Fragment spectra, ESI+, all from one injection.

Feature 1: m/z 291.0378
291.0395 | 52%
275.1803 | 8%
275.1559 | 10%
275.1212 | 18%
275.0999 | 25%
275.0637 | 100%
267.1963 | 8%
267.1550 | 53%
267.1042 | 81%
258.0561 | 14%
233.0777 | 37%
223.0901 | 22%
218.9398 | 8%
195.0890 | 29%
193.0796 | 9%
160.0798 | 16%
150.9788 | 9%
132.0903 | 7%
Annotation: No confident formula. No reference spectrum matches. RT 0.4 min.

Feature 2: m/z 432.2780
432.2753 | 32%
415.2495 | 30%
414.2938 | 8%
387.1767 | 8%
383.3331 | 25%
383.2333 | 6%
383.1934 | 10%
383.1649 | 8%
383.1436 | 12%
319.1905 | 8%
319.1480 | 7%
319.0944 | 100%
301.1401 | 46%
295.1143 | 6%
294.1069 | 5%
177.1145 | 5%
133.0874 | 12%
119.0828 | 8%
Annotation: Tentative composition C18H42NO10+. This spectrum alone may not be enough to confirm it. Some main peaks are unassigned, so the spectrum may be mixed. RT 0.5 min.

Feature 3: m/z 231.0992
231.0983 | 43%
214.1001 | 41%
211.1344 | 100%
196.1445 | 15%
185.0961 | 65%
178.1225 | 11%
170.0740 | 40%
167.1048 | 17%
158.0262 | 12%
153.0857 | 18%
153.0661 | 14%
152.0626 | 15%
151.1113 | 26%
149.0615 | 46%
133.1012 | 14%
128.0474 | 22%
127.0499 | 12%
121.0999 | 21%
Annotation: By mass alone: 133.1012 C10H13+. No confident formula. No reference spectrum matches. RT 0.5 min.

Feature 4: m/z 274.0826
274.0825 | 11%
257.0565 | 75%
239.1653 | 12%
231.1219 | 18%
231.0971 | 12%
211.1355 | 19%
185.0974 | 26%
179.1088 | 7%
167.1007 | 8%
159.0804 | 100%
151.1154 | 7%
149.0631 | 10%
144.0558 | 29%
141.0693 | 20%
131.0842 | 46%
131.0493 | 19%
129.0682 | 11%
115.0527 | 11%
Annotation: Precursor loses NH3 to 257.0565. Candidate ion formulas, none certain: C13H12N3O4+, score 0.86; C11H17NO5P+, score 0.12. If right, neutral C13H11N3O4, [M+H]+. If C13H12N3O4+: fragment formulas: 257.0565 C13H9N2O4+, 159.0804 C11H11O+, 144.0558 C8H6N3+, 141.0693 C11H9+, 131.0842 C10H11+, 131.0493 C9H7O+, 115.0527 C9H7+. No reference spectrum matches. RT 0.5 min.

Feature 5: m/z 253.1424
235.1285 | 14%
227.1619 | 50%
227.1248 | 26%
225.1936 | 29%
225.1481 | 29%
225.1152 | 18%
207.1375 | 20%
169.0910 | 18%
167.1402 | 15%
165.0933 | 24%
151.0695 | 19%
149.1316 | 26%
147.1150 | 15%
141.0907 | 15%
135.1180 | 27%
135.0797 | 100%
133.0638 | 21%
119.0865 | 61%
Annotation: Precursor loses C3H2O3 to 167.1402. By mass alone: 119.0865 C9H11+. No confident formula. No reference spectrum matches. RT 0.5 min.

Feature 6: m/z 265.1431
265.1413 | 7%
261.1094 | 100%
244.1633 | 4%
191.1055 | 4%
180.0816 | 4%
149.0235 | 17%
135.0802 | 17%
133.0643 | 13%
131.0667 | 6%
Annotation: Tentative composition C13H22NaO4+. This ion alone may not settle the call. Some main peaks are unassigned, so the spectrum may be mixed. RT 0.5 min.

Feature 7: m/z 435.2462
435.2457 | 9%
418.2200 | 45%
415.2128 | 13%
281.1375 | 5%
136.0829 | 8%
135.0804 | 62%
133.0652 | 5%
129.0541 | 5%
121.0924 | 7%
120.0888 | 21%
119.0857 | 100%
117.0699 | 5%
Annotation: Precursor loses NH3 to 418.2200. Candidate ion formulas, none certain: C18H35N4O8+, score 0.55; C21H36N2NaO6+, score 0.09. If C18H35N4O8+: fragment formulas: 418.2200 C18H32N3O8+, 281.1375 C15H21O5+, 135.0804 C9H11O+, 133.0652 C9H9O+, 129.0541 C6H9O3+, 119.0857 C9H11+, 117.0699 C9H9+. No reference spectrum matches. RT 0.6 min.

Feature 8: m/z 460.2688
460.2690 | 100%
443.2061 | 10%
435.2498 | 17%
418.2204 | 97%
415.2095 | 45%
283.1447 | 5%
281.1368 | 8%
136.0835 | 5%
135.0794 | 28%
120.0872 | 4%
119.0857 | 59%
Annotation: Precursor loses C3H6 to 418.2204, C2H7N to 415.2095. By mass alone: 119.0857 C9H11+. No confident formula. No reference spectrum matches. RT 0.6 min.

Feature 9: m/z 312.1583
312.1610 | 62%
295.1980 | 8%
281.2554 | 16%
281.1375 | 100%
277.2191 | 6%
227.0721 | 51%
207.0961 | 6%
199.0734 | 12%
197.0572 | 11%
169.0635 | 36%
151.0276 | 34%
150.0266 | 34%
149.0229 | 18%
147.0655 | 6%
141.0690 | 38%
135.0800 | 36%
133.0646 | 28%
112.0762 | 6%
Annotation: Tentative composition C19H22NO3+. RT 0.7 min.

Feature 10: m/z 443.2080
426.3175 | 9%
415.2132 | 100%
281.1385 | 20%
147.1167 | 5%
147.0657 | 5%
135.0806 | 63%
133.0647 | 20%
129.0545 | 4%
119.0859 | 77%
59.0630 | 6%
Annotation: Precursor loses CO to 415.2132. Candidate ion formulas, none certain: C25H31O7+, score 0.64. If C25H31O7+: main product ions: 415.2132 C24H31O6+, 281.1385 C15H21O5+, 147.1167 C11H15+, 147.0657 C6H11O4+, 135.0806 C9H11O+, 133.0647 C9H9O+, 129.0545 C6H9O3+, 119.0859 C9H11+. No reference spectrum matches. RT 0.8 min.

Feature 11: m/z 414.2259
414.2277 | 44% <C24H32NO5+ (precursor)>
397.2009 | 100% <C24H29O5+ loss of NH3>
263.1276 | 31% <C15H19O4+>
247.1325 | 5% <C15H19O3+>
207.1015 | 4% <C12H15O3+>
135.0801 | 21% <C9H11O+>
133.0647 | 8% <C9H9O+>
129.0543 | 4% <C6H9O3+>
119.0856 | 74% <C9H11+>
Annotation: Likely formula C24H28O5 ([M+NH4]+, ion C24H32NO5+). RT 0.9 min.

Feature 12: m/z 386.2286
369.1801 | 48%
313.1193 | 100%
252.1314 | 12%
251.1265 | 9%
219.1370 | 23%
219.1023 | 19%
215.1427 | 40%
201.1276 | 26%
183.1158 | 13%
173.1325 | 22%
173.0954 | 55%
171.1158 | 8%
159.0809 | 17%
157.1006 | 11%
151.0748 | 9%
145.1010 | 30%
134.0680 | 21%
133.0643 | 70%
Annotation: By mass alone: 173.1325 C13H17+, 157.1006 C12H13+, 145.1010 C11H13+. No confident formula. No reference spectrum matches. RT 1.0 min.

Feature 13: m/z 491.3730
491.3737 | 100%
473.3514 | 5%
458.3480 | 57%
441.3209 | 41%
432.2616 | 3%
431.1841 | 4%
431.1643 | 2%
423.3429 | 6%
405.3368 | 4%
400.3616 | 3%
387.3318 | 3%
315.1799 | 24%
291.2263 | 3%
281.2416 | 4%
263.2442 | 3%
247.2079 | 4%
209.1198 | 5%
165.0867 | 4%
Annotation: Ion formula C28H52NaO5+; adduct and structure open. This ion alone may not settle the call. Some main peaks are unassigned, so the spectrum may be mixed. RT 1.5 min.

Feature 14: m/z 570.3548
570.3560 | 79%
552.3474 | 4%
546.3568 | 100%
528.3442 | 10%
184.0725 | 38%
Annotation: Ion formula C30H53NO7P+; adduct and structure open. RT 1.5 min.

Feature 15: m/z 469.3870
469.3922 | 100% <C28H53O5+ (precursor)>
451.3807 | 15% <C28H51O4+ loss of H2O>
433.3668 | 91% <C28H49O3+ loss of 2 H2O>
415.3554 | 65% <C28H47O2+ loss of 3 H2O>
405.3807 | 9%
405.3656 | 6%
397.3552 | 11%
367.3592 | 15% <C24H47O2+>
349.3500 | 11%
331.3333 | 6% <C24H43+>
291.2361 | 21%
195.1774 | 7%
189.1606 | 6%
167.1455 | 6%
161.1312 | 5% <C12H17+>
133.1021 | 9% <C10H13+>
123.1167 | 5% <C9H15+>
121.1001 | 5% <C9H13+>
Annotation: Likely formula C28H52O5 ([M+H]+, ion C28H53O5+). RT 1.5 min.

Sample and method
Method: QTOF positive mode
Run type: pooled QC
Study: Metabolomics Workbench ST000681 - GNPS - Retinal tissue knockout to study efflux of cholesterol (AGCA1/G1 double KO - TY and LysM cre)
Keywords: Metabolomics Workbench, ST000681, MS analysis
Accession: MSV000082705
